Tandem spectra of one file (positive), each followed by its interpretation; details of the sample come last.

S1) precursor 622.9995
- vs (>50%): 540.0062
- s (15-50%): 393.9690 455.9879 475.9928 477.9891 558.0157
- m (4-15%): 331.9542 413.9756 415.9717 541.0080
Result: Candidate ion formulas, none certain: C21H19O18S2+ (100% of fragment height). Elutes at 2.2 min.

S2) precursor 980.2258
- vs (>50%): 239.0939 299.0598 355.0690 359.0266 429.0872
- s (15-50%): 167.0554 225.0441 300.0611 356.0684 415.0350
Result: Likely siloxane background ion. Confidence 0.95. Elutes at 12.0 min.

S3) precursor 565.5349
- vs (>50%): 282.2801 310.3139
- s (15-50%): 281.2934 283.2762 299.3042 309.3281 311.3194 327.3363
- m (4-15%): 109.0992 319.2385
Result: Candidate ion formulas, none certain: C35H69N2O3+ (72% of fragment height). Elutes at 19.8 min.

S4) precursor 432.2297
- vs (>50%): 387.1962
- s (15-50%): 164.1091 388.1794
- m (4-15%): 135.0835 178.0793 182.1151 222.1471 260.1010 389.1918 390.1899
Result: Unknown. Elutes at 8.0 min.

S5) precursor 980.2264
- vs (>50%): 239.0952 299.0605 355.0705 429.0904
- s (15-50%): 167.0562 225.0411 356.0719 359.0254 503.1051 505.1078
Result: Likely siloxane background ion. Confidence 0.95. Elutes at 11.5 min.

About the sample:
Study organism: Colostethus panamansis
Instrument: maXis
Extract: ethyl acetate
Medium: R2A broth
Setting: ventral skin
Data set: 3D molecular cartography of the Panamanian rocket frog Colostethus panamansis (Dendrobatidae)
Tags: Colostethus panamansis, 3D molecular cartography, skin-associated bacteria
